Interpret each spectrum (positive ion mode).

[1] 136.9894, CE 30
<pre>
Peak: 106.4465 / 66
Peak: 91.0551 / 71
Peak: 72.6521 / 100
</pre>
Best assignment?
Probably not a sample metabolite as such: iron adduct ion, FeC2H9O3+. A better scan would help confirm this. (p = 0.95). Retention time: 9.4 min.

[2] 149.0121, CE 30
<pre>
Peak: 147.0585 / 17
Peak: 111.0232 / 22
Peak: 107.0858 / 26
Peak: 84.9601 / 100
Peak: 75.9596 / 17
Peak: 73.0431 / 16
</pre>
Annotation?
Reads as inorganic or metal-containing ion. A better scan would help confirm this. (p = 0.78). Retention time: 9.4 min.

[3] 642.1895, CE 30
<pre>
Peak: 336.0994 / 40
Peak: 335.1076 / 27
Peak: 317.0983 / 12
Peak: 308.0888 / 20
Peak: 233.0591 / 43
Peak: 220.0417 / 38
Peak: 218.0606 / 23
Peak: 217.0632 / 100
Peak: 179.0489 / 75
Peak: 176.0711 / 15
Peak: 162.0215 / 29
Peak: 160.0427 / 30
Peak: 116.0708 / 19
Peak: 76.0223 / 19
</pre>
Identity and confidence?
C26H36N5O10S2+; most likely C26H35N5O10S2 as [M+H]+. No structure assigned. Likely class: Carboxylic acids and derivatives. (p = 0.77). Retention time: 9.5 min.
Assigned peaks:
m/z 76.0223 C2H6NS+
m/z 116.0708 C5H10NO2+
m/z 160.0427 C6H10NO2S+
m/z 176.0711 C10H10NO2+
m/z 217.0632 C6H11N5O2S+•

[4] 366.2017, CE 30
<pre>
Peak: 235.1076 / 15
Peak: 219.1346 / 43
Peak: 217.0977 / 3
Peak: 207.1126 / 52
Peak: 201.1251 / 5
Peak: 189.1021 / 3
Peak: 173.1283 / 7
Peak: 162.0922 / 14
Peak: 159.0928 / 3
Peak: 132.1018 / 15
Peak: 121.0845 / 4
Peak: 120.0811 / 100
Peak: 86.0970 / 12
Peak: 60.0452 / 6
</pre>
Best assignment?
C18H28N3O5+; most likely C18H27N3O5 as [M+H]+. No structure assigned. Likely class: Polypeptides. (p = 1.00). Retention time: 9.5 min.
Candidates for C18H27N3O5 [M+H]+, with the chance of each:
0.30 Phe-Ser-Leu, CC(C)CC(NC(=O)C(CO)NC(=O)C(N)Cc1ccccc1)C(=O)O
0.07 Phe-Ser-Ile, CCC(C)C(NC(=O)C(CO)NC(=O)C(N)Cc1ccccc1)C(=O)O
0.63 none of these
Assigned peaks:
m/z 60.0452 C2H6NO+
m/z 86.0970 C5H12N+
m/z 120.0811 C8H10N+
m/z 132.1018 C6H14NO2+
m/z 162.0922 C10H12NO+
m/z 173.1283 C8H17N2O2+
m/z 201.1251 C9H17N2O3+
m/z 219.1346 C9H19N2O4+

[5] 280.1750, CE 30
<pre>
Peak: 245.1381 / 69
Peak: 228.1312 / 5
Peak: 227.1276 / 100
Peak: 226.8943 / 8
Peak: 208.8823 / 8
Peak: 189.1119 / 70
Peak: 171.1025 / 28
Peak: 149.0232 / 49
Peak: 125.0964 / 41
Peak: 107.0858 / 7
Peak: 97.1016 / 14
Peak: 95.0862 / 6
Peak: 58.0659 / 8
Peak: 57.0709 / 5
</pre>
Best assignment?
C12H26NO6+; most likely C12H22O6 as [M+NH4]+. No structure assigned. Retention time: 9.5 min.

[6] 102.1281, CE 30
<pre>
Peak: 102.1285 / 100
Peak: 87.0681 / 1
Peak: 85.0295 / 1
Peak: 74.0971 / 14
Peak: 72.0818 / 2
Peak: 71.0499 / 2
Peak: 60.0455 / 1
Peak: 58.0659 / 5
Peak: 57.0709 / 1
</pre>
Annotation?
[M+H]+ of C6H15N, probably Triethylamine, CCN(CC)CC. Likely class: Organonitrogen compounds. (p = 0.76). Retention time: 9.5 min.
Candidates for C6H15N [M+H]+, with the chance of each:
0.76 Triethylamine, CCN(CC)CC
0.24 none of these
Assigned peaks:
m/z 57.0709 C4H9+
m/z 58.0659 C3H8N+
m/z 72.0818 C4H10N+
m/z 74.0971 C4H12N+
m/z 102.1285 precursor

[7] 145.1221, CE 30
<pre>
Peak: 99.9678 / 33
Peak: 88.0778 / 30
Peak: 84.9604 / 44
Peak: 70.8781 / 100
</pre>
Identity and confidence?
C8H17O2+; most likely C8H16O2 as [M+H]+. No structure assigned. Much of the strong signal is not assigned to this ion. Retention time: 9.5 min.

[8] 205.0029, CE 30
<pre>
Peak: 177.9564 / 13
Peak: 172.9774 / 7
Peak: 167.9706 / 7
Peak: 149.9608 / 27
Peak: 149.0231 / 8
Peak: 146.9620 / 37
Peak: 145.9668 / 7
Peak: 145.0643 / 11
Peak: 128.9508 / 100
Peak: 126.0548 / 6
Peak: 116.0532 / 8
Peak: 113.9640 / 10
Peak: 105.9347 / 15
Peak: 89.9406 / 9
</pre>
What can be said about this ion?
Reads as inorganic or metal-containing ion. (p = 0.80). Retention time: 9.5 min.

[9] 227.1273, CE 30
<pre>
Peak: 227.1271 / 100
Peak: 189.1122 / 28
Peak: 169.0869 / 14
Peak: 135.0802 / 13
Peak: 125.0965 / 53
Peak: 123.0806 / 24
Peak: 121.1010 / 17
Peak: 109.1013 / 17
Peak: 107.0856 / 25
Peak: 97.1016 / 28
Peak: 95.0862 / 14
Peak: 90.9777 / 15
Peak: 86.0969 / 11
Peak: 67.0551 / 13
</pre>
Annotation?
Mass differences fit C5H8O4 to 95.0862. Small ions: 169.0869 C9H13O3+, 125.0965 C8H13O+, 123.0806 C8H11O+, 109.1013 C8H13+, 107.0856 C8H11+, 97.1016 C7H13+, 95.0862 C7H11+, 86.0969 C5H12N+. Possible markers: 86.0969 (leucine or isoleucine immonium). Retention time: 9.5 min.

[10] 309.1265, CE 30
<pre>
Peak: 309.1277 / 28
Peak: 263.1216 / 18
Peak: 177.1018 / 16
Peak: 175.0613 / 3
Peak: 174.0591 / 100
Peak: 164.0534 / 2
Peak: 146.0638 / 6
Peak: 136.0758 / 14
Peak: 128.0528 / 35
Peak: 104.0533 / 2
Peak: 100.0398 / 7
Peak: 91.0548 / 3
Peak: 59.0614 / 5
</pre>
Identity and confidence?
[M+H]+ of C15H20N2O3S, probably benzylpenilloic acid, CC1(C)SC(CNC(=O)Cc2ccccc2)NC1C(=O)O. Likely class: Carboxylic acids and derivatives. (p = 0.78). Retention time: 9.5 min.
Candidates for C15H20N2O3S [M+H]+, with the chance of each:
0.78 benzylpenilloic acid, CC1(C)SC(CNC(=O)Cc2ccccc2)NC1C(=O)O
0.22 none of these
Assigned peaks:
m/z 59.0614 C2H7N2+
m/z 100.0398 C4H6NO2+
m/z 128.0528 C6H10NS+
m/z 136.0758 C8H10NO+ from *NC(=O)Cc1ccccc1
m/z 146.0638 C6H12NOS+
m/z 174.0591 C7H12NO2S+ from *CC1NC(C(=O)O)C(C)(C)S1
m/z 263.1216 C14H19N2OS+
m/z 309.1277 precursor

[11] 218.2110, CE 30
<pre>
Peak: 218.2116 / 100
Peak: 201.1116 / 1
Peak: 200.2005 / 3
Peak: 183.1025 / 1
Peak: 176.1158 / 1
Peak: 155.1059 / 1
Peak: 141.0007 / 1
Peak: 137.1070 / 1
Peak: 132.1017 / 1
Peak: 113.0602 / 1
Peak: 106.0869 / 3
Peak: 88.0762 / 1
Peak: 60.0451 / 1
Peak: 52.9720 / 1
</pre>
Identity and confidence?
Composition C12H28NO2+; not identified further. Retention time: 9.5 min.

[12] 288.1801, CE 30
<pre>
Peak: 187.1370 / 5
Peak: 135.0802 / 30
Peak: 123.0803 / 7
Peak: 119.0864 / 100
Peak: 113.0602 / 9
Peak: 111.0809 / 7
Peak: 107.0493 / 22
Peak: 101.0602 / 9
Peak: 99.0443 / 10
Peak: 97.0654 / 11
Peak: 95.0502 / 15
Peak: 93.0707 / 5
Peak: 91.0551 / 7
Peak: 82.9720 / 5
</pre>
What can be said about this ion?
C14H26NO5+; most likely C14H22O5 as [M+NH4]+. No structure assigned. (p = 0.84). Retention time: 9.5 min.
Assigned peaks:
m/z 91.0551 C7H7+
m/z 93.0707 C7H9+
m/z 95.0502 C6H7O+
m/z 97.0654 C6H9O+
m/z 99.0443 C5H7O2+
m/z 101.0602 C5H9O2+
m/z 107.0493 C7H7O+
m/z 111.0809 C7H11O+
m/z 113.0602 C6H9O2+
m/z 119.0864 C9H11+
m/z 123.0803 C8H11O+
m/z 135.0802 C9H11O+

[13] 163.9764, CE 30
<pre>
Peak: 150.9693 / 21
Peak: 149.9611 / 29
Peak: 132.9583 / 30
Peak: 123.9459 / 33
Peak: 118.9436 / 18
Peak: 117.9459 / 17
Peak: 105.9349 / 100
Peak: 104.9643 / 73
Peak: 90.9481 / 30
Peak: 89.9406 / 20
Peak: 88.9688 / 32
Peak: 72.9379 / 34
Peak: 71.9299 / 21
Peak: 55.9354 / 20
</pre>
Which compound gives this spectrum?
Reads as inorganic or metal-containing ion. (p = 0.80). Retention time: 9.5 min.

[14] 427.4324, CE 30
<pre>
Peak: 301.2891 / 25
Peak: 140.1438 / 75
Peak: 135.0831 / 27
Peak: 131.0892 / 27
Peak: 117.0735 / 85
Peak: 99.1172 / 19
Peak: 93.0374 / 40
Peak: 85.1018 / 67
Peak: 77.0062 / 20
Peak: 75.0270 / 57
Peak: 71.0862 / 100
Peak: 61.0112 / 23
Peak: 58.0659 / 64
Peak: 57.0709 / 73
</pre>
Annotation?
Small ions: 140.1438 C9H18N+, 99.1172 C7H15+, 85.1018 C6H13+, 71.0862 C5H11+, 58.0659 C3H8N+. Retention time: 9.5 min.

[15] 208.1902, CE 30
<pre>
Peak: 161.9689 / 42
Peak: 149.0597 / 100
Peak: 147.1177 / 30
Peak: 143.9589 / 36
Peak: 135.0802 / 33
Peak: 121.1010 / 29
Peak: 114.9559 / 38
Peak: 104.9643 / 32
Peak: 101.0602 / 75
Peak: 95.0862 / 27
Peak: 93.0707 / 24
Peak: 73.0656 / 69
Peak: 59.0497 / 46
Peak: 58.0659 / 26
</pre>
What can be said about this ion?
Tentative composition C10H26NO3+. The call may need more than this one scan. Retention time: 9.5 min.

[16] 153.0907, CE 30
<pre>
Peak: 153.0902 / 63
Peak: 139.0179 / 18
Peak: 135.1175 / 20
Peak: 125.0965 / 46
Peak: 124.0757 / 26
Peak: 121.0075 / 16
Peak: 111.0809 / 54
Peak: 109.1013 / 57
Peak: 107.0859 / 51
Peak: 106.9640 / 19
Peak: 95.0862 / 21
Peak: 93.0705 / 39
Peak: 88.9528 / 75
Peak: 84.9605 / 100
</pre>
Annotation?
C9H13O2+; most likely C9H12O2 as [M+H]+. No structure assigned. (p = 0.71). Retention time: 9.5 min.
Candidates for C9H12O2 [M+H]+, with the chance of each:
0.05 [(2Z,4Z)-hepta-2,4,6-trienyl] acetate, C=CC=CC=CCOC(C)=O
0.05 2-bicyclo[2.2.1]hept-5-enyl acetate, CC(=O)OC1CC2C=CC1C2
0.90 none of these
Assigned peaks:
m/z 93.0705 C7H9+
m/z 95.0862 C7H11+
m/z 107.0859 C8H11+
m/z 109.1013 C8H13+
m/z 111.0809 C7H11O+
m/z 125.0965 C8H13O+
m/z 153.0902 precursor

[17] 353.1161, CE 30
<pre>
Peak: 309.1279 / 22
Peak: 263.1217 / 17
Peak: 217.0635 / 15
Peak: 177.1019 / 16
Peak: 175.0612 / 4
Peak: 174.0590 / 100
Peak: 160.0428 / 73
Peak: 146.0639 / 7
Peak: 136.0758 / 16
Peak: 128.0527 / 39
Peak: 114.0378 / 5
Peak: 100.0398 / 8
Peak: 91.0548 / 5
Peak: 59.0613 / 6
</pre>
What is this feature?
Tentatively Benzylpenicilloic acid, CC1(C)SC(C(NC(=O)Cc2ccccc2)C(=O)O)NC1C(=O)O (C16H20N2O5S, [M+H]+). Likely class: Carboxylic acids and derivatives. (p = 0.69). Retention time: 9.5 min.
Candidates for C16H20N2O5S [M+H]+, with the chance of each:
0.69 Benzylpenicilloic acid, CC1(C)SC(C(NC(=O)Cc2ccccc2)C(=O)O)NC1C(=O)O
0.07 CC1(C)C(C(=O)O)N2C(=O)C(NC(=O)Cc3ccccc3)C2[SH]1O
0.24 none of these
Assigned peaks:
m/z 59.0613 C2H7N2+
m/z 91.0548 C7H7+
m/z 100.0398 C4H6NO2+
m/z 114.0378 C5H8NS+
m/z 128.0527 C6H10NS+
m/z 136.0758 C8H10NO+
m/z 146.0639 C6H12NOS+
m/z 160.0428 C6H10NO2S+
m/z 174.0590 C7H12NO2S+
m/z 263.1217 C14H19N2OS+
m/z 309.1279 C15H21N2O3S+

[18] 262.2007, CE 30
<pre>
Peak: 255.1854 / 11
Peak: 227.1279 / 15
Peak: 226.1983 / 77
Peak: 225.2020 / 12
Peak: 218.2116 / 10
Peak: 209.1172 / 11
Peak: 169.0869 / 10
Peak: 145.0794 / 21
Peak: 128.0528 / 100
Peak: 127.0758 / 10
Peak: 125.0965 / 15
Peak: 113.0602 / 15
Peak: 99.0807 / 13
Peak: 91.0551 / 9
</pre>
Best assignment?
Tentative composition C13H28NO4+. The call may need more than this one scan. Retention time: 9.6 min.

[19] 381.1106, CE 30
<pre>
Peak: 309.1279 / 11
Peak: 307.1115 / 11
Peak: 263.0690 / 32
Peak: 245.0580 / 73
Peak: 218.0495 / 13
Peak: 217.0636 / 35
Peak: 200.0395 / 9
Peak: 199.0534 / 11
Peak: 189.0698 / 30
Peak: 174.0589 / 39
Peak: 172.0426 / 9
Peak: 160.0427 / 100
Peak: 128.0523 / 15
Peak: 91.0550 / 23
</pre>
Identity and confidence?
C17H21N2O6S+; most likely C17H20N2O6S as [M+H]+. No structure assigned. Likely class: Carboxylic acids and derivatives. (p = 0.85). Retention time: 9.6 min.
Candidates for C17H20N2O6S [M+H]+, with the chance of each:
0.43 CC1(C)SC(C(NC(=O)Cc2ccccc2)C(=O)O)N(C=O)C1C(=O)O
0.57 none of these
Assigned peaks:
m/z 91.0550 C7H7+
m/z 160.0427 C6H10NO2S+
m/z 172.0426 C7H10NO2S+
m/z 174.0589 C7H12NO2S+
m/z 199.0534 C8H11N2O2S+
m/z 218.0495 C8H12NO4S+
m/z 307.1115 C15H19N2O3S+
m/z 309.1279 C15H21N2O3S+

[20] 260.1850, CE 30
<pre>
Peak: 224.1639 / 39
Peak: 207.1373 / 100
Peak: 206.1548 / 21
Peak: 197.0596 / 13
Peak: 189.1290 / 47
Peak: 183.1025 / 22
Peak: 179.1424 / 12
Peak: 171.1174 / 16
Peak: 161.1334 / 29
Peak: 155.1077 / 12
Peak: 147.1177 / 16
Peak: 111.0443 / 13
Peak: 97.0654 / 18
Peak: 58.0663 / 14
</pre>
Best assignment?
Tentative composition C13H26NO4+. (p = 0.85). Retention time: 9.6 min.
Assigned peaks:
m/z 97.0654 C6H9O+
m/z 111.0443 C6H7O2+
m/z 147.1177 C11H15+
m/z 155.1077 C9H15O2+
m/z 161.1334 C12H17+
m/z 171.1174 C13H15+
m/z 183.1025 C10H15O3+
m/z 189.1290 C13H17O+
m/z 206.1548 C13H20NO+

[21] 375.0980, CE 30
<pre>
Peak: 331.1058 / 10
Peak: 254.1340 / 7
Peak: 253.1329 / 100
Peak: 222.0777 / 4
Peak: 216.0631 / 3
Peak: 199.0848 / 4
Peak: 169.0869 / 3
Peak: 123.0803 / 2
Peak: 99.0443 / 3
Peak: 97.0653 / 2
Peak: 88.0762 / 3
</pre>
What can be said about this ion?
Tentative composition C16H20N2NaO5S+. (p = 0.54). Retention time: 9.6 min.
Candidates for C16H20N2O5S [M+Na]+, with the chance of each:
0.46 Benzylpenicilloic acid, CC1(C)SC(C(NC(=O)Cc2ccccc2)C(=O)O)NC1C(=O)O
0.54 none of these
Assigned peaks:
m/z 199.0848 C10H12N2NaO+
m/z 222.0777 C11H12NO4+
m/z 253.1329 C14H18N2NaO+

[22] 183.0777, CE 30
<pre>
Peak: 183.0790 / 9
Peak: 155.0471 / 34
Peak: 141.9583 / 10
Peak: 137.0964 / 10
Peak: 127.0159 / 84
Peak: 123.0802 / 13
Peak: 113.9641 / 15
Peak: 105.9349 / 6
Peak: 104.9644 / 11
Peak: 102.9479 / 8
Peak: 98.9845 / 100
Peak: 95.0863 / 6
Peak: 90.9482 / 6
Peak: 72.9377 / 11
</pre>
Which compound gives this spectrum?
Likely Triethyl phosphate, CCOP(=O)(OCC)OCC or a close isomer (C6H15O4P, [M+H]+). (p = 0.74). Retention time: 9.6 min.
Candidates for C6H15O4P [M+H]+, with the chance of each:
0.50 Triethyl phosphate, CCOP(=O)(OCC)OCC
0.50 none of these
Assigned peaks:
m/z 98.9845 H4O4P+
m/z 127.0159 C2H8O4P+
m/z 155.0471 C4H12O4P+
m/z 183.0790 precursor

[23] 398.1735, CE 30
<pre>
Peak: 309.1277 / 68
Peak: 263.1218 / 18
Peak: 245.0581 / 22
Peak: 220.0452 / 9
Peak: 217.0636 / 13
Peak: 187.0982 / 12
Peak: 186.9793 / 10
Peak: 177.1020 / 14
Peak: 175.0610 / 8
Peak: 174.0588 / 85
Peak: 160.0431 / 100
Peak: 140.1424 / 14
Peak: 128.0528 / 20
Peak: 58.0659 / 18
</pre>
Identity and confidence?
Small ions: 58.0659 C3H8N+. Tentative formulas, best first: C18H28N3O5S+ (score 0.29, explains 65%). Retention time: 9.6 min.

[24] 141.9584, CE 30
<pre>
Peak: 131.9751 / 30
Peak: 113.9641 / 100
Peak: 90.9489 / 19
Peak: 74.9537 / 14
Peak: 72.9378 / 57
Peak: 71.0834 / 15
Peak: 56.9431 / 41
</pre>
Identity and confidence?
Reads as inorganic or metal-containing ion. (p = 0.80). Retention time: 9.6 min.

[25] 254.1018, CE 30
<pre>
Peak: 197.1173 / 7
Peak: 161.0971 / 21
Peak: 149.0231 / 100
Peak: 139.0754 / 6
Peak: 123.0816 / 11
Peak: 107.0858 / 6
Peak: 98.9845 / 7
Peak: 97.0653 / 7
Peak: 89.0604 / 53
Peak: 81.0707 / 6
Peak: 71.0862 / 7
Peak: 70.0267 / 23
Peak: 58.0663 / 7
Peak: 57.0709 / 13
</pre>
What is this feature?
Tentative composition C12H16NO5+. (p = 0.51). Retention time: 9.6 min.
Assigned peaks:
m/z 57.0709 C4H9+
m/z 71.0862 C5H11+
m/z 81.0707 C6H9+
m/z 89.0604 C4H9O2+
m/z 97.0653 C6H9O+
m/z 107.0858 C8H11+
m/z 123.0816 C8H11O+
m/z 139.0754 C8H11O2+
m/z 149.0231 C8H5O3+
m/z 161.0971 C11H13O+

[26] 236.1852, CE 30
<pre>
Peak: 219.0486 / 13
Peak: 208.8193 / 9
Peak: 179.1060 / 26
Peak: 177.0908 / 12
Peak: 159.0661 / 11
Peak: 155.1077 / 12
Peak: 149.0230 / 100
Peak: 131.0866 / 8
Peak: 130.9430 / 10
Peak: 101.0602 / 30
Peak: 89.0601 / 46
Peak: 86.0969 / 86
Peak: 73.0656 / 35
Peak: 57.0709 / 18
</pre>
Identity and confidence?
Composition C11H26NO4+; not identified further. (p = 0.95). Retention time: 9.6 min.
Assigned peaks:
m/z 57.0709 C4H9+
m/z 73.0656 C4H9O+
m/z 86.0969 C5H12N+
m/z 89.0601 C4H9O2+
m/z 101.0602 C5H9O2+
m/z 155.1077 C9H15O2+

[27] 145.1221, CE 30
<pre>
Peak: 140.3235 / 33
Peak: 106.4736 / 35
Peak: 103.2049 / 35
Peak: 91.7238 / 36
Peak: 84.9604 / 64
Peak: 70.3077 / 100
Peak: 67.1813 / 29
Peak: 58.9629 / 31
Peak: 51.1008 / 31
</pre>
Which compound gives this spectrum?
Composition C8H17O2+; not identified further. A better scan would help confirm this. Much of the strong signal is not assigned to this ion. Retention time: 9.7 min.

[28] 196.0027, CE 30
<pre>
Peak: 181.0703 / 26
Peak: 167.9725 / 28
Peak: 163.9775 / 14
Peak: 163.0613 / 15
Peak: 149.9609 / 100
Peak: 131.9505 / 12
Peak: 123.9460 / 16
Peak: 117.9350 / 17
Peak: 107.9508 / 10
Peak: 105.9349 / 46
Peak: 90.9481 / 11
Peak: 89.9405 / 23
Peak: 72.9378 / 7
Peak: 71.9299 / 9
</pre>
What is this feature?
Reads as inorganic or metal-containing ion. (p = 0.80). Retention time: 9.7 min.

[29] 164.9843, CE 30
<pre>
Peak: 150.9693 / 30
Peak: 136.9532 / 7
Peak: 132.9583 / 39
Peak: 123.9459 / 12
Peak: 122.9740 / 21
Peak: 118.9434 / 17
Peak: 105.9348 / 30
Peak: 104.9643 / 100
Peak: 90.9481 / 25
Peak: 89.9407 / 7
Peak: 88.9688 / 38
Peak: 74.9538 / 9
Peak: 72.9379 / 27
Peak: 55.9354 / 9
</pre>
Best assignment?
Reads as inorganic or metal-containing ion. (p = 0.80). Retention time: 9.7 min.

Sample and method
Species: Homo sapiens
MS platform: Agilent 6545 QTOF
Sample metadata: strain: MDA-MB-231; genotype: KDM2B knockdown (shKDM2B); extract: 80% methanol; material: breast cancer cells; chromatography: Reversed phase; Agilent InfityLab Poroshell 120 SB-C18 (100 x 2.1mm, 2.7um)
Study: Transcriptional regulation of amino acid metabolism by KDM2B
